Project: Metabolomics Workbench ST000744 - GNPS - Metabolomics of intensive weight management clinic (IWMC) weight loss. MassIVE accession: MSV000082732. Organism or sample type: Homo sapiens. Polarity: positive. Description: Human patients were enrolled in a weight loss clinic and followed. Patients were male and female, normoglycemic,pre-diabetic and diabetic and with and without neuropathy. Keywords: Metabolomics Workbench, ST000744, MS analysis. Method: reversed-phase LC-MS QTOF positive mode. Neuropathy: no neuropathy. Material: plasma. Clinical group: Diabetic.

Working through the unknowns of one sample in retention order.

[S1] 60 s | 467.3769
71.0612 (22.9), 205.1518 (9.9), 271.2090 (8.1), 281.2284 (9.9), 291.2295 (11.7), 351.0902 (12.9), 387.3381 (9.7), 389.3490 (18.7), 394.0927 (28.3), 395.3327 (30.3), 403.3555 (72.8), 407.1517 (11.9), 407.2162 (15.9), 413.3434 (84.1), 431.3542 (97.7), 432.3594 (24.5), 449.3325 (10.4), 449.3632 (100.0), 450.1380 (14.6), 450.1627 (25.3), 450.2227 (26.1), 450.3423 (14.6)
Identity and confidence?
Ion formula probably C28H51O5+. This scan alone may not settle the call.

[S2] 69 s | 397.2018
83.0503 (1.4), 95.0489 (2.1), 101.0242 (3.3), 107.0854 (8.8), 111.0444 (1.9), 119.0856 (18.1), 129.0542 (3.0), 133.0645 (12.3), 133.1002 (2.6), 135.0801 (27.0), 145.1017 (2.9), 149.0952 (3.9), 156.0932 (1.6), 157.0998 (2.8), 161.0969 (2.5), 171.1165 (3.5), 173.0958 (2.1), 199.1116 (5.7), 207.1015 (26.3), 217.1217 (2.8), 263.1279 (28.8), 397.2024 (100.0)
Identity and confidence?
Ion formula probably C24H29O5+. Confidence 0.58.
Annotated peaks: 95.0489: C6H7O+ | 107.0854: C8H11+ | 111.0444: C6H7O2+ | 119.0856: C9H11+ | 129.0542: C6H9O3+ | 133.0645: C9H9O+ | 133.1002: C10H13+ | 135.0801: C9H11O+ | 145.1017: C11H13+ | 149.0952: C10H13O+ | 157.0998: C12H13+ | 171.1165: C13H15+ | 173.0958: C12H13O+ | 199.1116: C14H15O+ | 207.1015: C12H15O3+ | 217.1217: C14H17O2+ | 263.1279: C15H19O4+ | 397.2024: C24H29O5+ precursor
Ranked candidates for C24H30O6 [M+H-H2O]+: Dimethyldibenzylidene sorbitol, Cc1ccc(C2OC3COC(c4ccc(C)c(C)c4)OC3C(C(O)CO)O2)cc1C: 10% | Cc1cc(C)cc(C2OC3COC(c4cc(C)cc(C)c4)OC3C(C(O)CO)O2)c1: 3% | none of these: 87%

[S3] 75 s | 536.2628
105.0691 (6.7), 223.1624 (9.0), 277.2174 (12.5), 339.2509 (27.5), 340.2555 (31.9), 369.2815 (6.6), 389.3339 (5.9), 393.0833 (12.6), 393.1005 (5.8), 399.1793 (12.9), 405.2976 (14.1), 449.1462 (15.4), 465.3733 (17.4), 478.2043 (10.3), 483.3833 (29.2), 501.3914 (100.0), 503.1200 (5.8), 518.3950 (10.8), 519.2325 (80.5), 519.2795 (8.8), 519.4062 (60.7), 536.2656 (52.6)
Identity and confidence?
Neutral losses: NH3 to 519.2325. Fragments with one fitting formula: 105.0691 C8H9+.

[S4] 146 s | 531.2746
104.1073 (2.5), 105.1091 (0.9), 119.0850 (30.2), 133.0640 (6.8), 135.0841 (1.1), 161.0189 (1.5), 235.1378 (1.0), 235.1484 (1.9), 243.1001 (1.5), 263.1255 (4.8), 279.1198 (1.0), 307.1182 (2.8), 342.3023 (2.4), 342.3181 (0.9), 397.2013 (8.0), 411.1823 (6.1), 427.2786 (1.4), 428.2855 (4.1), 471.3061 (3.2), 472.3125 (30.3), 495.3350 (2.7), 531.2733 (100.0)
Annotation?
Fragments with one fitting formula: 119.0850 C9H11+, 104.1073 C5H14NO+.

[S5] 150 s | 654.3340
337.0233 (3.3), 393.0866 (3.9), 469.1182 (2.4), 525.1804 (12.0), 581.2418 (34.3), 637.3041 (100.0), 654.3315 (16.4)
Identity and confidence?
Tentatively CC(C)(C)c1ccc(OP2(=O)OCC3(CO2)COP(=O)(Oc2ccc(C(C)(C)C)cc2C(C)(C)C)OC3)c(C(C)(C)C)c1 (C33H50O8P2, [M+NH4]+). Confidence 0.63.
Annotated peaks: 525.1804: C25H35O8P2+ | 581.2418: C29H43O8P2+ (loss of C4H11N) | 637.3041: C33H51O8P2+ (loss of NH3) | 654.3315: C33H54NO8P2+ precursor
Ranked candidates for C33H50O8P2 [M+NH4]+: CC(C)(C)c1ccc(OP2(=O)OCC3(CO2)COP(=O)(Oc2ccc(C(C)(C)C)cc2C(C)(C)C)OC3)c(C(C)(C)C)c1: 63% | none of these: 37%

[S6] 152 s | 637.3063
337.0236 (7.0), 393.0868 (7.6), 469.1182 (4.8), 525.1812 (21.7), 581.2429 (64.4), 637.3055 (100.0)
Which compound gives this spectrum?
Ion formula probably C33H51O8P2+. This ion alone may not settle the call. Confidence 0.75.
Annotated peaks: 393.0868: C15H23O8P2+ | 469.1182: C21H27O8P2+ | 525.1812: C25H35O8P2+ | 581.2429: C29H43O8P2+ (loss of C4H8) | 637.3055: C33H51O8P2+ precursor

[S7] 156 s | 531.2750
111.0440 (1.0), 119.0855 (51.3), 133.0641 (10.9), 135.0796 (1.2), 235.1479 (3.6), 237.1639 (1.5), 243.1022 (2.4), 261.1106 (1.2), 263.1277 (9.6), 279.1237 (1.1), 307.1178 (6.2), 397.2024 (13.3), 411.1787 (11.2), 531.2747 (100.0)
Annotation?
Ion formula probably C33H39O6+. This ion alone may not settle the call. Confidence 0.51.
Annotated peaks: 119.0855: C9H11+ | 133.0641: C9H9O+ | 235.1479: C18H19+ | 243.1022: C15H15O3+ | 263.1277: C15H19O4+ | 307.1178: C16H19O6+ | 397.2024: C24H29O5+ | 411.1787: C24H27O6+ | 531.2747: C33H39O6+ precursor

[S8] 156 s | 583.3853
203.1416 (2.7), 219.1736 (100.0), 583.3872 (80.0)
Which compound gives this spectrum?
Ion formula probably C33H51N4O5+. Confidence 0.57.
Annotated peaks: 219.1736: C15H23O+ | 583.3872: C33H51N4O5+ precursor
Ranked candidates for C33H47N3O5 [M+NH4]+: CC(C)(C)c1cc(Cn2c(=O)[nH]c(=O)n(Cc3cc(C(C)(C)C)c(O)c(C(C)(C)C)c3)c2=O)cc(C(C)(C)C)c1O: 46% | none of these: 54%

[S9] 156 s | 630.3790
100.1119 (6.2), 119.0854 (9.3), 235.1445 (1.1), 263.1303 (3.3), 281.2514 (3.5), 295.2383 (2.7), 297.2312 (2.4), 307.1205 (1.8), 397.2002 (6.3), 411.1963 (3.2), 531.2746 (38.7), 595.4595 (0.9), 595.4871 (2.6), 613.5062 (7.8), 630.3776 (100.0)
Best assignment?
Fragments with one fitting formula: 119.0854 C9H11+, 100.1119 C6H14N+.

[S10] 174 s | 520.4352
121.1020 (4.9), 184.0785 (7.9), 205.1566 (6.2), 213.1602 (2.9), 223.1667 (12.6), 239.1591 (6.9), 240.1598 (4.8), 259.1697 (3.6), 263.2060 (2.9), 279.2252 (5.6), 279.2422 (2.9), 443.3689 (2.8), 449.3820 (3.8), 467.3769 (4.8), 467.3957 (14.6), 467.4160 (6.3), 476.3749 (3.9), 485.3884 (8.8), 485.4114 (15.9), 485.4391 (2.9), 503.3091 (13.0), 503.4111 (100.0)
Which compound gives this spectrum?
Formula candidates: C32H58NO4+ (score 0.75, explains 46%). Top candidate: [M+NH4]+ of C32H54O4. Assuming C32H58NO4+: fragment formulas: 503.4111 C32H55O4+, 240.1598 C13H22NO3+.

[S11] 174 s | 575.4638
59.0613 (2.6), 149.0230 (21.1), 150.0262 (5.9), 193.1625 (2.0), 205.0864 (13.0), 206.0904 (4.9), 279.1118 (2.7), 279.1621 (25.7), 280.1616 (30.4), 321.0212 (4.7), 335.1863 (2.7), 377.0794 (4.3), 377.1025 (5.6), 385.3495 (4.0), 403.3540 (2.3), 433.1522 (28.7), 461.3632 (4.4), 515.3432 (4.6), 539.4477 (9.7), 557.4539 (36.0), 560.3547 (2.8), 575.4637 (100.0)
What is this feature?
Neutral losses: H2O to 557.4539. Fragments with one fitting formula: 59.0613 C2H7N2+.

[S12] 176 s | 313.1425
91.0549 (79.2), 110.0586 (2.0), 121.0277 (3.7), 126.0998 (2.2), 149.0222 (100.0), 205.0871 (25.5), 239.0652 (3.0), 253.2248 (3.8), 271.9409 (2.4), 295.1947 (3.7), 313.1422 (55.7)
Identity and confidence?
[M+H]+ of C19H20O4; probably Benzyl butyl phthalate, CCCCOC(=O)c1ccccc1C(=O)OCc1ccccc1 or a near isomer. Likely class: Benzene and substituted derivatives. Confidence 0.81.
Annotated peaks: 91.0549: C7H7+ | 149.0222: C8H5O3+ | 313.1422: C19H21O4+ precursor
Ranked candidates for C19H20O4 [M+H]+: Benzyl butyl phthalate, CCCCOC(=O)c1ccccc1C(=O)OCc1ccccc1: 45% | none of these: 55%

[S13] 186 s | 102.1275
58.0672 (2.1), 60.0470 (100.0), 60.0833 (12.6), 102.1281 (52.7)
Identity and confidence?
Ion formula probably C6H16N+.

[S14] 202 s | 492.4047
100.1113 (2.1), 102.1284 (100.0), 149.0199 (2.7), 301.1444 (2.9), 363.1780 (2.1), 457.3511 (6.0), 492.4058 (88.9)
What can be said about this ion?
Ion formula probably C30H54NO4+. This scan alone may not settle the call. Confidence 0.71.
Annotated peaks: 102.1284: C6H16N+ | 492.4058: C30H54NO4+ precursor

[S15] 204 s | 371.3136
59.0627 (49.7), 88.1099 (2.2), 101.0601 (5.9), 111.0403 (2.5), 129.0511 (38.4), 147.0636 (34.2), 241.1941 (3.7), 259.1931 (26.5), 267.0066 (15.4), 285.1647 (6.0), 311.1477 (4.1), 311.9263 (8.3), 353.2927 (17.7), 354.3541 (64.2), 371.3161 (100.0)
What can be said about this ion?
Ion formula probably C22H43O4+. This scan alone may not settle the call.
